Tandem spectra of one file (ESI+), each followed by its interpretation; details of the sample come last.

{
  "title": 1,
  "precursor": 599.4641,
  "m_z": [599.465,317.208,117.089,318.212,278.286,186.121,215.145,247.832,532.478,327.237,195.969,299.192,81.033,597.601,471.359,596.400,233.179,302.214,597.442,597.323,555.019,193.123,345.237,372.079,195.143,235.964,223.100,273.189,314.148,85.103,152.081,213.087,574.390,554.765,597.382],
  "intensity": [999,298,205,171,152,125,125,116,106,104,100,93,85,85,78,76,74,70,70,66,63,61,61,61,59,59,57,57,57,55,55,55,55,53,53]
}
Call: Best ion formula, uncertain: C38H63O5+. A better scan would help confirm this. Some main peaks are unassigned, so the spectrum may be mixed. Observed at 9.0 min.

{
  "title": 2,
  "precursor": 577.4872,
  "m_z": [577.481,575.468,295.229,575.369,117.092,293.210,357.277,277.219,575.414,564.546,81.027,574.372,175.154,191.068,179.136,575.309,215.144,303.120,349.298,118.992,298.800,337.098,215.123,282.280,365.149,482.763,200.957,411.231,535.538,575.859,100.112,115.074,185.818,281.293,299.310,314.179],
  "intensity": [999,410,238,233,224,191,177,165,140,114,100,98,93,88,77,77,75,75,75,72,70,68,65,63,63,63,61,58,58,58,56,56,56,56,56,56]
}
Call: Best ion formula, uncertain: C36H65O5+. A better scan would help confirm this. Observed at 9.0 min.

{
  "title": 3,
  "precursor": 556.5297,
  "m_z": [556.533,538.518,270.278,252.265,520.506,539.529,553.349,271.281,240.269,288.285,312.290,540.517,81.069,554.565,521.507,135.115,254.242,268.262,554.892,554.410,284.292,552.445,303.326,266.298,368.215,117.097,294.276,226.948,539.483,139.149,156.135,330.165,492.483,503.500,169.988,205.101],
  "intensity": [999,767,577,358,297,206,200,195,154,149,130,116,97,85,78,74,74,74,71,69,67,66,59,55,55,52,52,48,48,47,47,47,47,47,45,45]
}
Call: The ion is C34H70NO4+. A better scan would help confirm this. Observed at 9.2 min.

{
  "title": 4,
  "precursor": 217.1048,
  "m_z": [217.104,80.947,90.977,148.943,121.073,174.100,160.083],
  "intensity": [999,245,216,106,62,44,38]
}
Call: Reads as inorganic or metal-containing ion. A better scan would help confirm this. Observed at 9.0 min.

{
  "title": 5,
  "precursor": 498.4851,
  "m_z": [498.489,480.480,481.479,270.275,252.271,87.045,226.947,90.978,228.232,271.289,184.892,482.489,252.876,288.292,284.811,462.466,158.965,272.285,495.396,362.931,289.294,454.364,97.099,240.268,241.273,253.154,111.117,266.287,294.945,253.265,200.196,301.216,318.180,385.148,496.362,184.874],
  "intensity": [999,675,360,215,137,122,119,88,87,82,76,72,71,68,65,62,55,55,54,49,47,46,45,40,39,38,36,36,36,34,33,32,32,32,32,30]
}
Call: Fragments with one fitting formula: 111.117 C8H15+, 87.045 C4H7O2+. Observed at 9.1 min.

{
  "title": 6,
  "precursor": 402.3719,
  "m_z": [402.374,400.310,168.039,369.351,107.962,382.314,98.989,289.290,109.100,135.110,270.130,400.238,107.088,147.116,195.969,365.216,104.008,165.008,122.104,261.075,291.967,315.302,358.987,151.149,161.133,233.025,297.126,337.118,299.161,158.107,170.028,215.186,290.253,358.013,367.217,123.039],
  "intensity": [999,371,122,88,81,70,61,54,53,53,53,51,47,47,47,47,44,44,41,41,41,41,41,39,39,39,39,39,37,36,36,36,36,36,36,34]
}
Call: Best ion formula, uncertain: C27H48NO+. A better scan would help confirm this. Observed at 9.3 min.

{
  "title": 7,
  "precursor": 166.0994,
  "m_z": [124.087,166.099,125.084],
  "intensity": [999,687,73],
  "assignment": ["C6H10N3+ (C2H2O lost)","precursor",""]
}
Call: Likely formula C8H11N3O ([M+H]+, ion C8H12N3O+). Observed at 8.9 min.
Ranked candidates for C8H11N3O [M+H]+: 0.06 N-(2,4-diaminophenyl)acetamide, CC(=O)Nc1ccc(N)cc1N | 0.05 CC(=O)Nc1ccc(C)c(N)n1 (in silico) | 0.04 CC(=O)Nc1nc(N)ccc1C (in silico) | 0.04 CC(=O)Nc1cc(C)cc(N)n1 (in silico) | 0.81 something else

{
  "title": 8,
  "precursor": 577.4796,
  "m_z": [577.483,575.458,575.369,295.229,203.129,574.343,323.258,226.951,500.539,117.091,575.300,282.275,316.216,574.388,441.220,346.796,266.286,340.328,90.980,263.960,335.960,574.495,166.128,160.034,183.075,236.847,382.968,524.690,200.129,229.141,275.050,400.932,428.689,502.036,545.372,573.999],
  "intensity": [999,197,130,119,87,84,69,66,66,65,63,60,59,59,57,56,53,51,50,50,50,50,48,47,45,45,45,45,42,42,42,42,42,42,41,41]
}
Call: Best ion formula, uncertain: C36H65O5+. A better scan would help confirm this. Observed at 8.9 min.

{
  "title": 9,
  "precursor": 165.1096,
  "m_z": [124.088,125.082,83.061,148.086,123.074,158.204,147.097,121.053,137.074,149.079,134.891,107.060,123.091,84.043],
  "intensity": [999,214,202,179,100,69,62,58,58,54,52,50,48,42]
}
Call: Fragments with one fitting formula: 83.061 C4H7N2+. Observed at 9.0 min.

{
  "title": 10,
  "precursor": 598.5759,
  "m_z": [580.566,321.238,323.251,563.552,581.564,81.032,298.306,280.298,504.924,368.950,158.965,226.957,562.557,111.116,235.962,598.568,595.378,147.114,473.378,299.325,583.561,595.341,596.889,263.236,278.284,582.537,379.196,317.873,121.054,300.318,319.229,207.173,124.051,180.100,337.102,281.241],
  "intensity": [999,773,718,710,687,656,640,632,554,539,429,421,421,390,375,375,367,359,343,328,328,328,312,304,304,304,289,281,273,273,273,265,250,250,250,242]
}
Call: Best ion formula, uncertain: C37H76NO4+. Some main peaks are unassigned, so the spectrum may be mixed. Observed at 9.1 min.

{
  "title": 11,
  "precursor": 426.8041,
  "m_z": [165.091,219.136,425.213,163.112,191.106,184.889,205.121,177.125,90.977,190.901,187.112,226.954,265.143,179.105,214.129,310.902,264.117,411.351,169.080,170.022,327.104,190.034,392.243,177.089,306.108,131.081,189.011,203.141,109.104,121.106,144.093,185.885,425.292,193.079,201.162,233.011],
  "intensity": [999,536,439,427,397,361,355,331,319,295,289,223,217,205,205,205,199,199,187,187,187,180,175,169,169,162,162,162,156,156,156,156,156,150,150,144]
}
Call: Fragments with one fitting formula: 163.112 C11H15O+, 131.081 C5H11N2O2+. Observed at 9.1 min.

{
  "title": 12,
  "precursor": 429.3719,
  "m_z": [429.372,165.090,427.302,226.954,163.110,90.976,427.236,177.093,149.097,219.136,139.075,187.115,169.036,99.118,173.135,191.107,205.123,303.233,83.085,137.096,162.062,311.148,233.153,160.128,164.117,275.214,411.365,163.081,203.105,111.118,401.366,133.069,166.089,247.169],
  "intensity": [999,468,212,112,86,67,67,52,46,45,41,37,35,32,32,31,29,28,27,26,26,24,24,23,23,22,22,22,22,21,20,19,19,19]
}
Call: The ion is C29H49O2+. Observed at 9.1 min.

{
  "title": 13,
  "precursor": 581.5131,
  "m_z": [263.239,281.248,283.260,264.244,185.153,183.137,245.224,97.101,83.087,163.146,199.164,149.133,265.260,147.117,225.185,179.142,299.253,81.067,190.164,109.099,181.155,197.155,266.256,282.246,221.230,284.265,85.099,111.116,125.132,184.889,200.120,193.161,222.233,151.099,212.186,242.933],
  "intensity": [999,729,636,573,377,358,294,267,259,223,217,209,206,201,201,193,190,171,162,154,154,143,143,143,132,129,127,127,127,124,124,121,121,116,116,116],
  "assignment": ["C18H31O+","C18H33O2+","","","C11H21O2+","C11H19O2+","","C7H13+","C6H11+","","","C11H17+","","C11H15+","C14H25O2+","","","","","","","","","","","","","C8H15+","","","C14H16O+•","","","","",""]
}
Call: [M+H]+ of C36H68O5; a weak lead is 12-[(Z,12R)-12-hydroxyoctadec-9-enoyl]oxyoctadecanoic acid, CCCCCCC(O)CC=CCCCCCCCC(=O)OC(CCCCCC)CCCCCCCCCCC(=O)O or something close to it. Likely class: Fatty Acyls. Observed at 9.1 min.
Ranked candidates for C36H68O5 [M+H]+: 0.23 12-[(Z,12R)-12-hydroxyoctadec-9-enoyl]oxyoctadecanoic acid, CCCCCCC(O)CC=CCCCCCCCC(=O)OC(CCCCCC)CCCCCCCCCCC(=O)O | 0.77 something else

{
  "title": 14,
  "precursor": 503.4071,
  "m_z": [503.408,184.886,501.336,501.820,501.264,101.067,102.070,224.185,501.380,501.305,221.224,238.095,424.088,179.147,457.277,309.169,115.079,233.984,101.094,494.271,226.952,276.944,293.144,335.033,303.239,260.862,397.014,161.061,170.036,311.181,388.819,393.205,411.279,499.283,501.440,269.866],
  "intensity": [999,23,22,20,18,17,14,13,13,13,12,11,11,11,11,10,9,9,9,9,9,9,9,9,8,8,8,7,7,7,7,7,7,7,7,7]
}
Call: The ion is C30H56NaO4+. This ion alone may not settle the call. Observed at 9.2 min.

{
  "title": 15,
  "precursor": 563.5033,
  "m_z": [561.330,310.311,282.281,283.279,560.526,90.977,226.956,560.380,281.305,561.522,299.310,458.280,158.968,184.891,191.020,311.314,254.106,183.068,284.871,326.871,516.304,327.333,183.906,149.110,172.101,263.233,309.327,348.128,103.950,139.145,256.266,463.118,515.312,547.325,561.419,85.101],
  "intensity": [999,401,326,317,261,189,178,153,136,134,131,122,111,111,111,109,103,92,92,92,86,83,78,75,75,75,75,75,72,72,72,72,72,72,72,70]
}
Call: Best ion formula, uncertain: C36H67O4+. A better scan would help confirm this. Some main peaks are unassigned, so the spectrum may be mixed. Observed at 9.1 min.

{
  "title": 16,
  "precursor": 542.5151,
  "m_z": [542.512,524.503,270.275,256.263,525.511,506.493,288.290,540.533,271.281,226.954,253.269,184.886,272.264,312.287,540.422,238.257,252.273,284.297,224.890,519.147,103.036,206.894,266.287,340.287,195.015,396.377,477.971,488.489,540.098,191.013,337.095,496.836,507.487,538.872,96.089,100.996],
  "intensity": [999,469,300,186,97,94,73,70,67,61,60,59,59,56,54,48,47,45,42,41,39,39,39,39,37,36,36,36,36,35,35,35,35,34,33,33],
  "assignment": ["precursor","C33H66NO3+ (H2O lost)","","C16H34NO+","","C33H64NO2+ (2 H2O lost)","C17H38NO2+","","","","","","","","","","","C18H38NO+","","","","","","","","","","","","","","","","","",""]
}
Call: Likely formula C33H67NO4 ([M+H]+, ion C33H68NO4+). Likely class: Sphingolipids. Observed at 9.0 min.

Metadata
Species: Homo sapiens
Instrument: impact
Material: feces
Extract: ethanol-water (9:1)
Clinical group: healthy
Time: day 2
Method: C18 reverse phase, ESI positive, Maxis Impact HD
Data set: Malawi Legume Study
Tags: Stool, metabolomics
Repository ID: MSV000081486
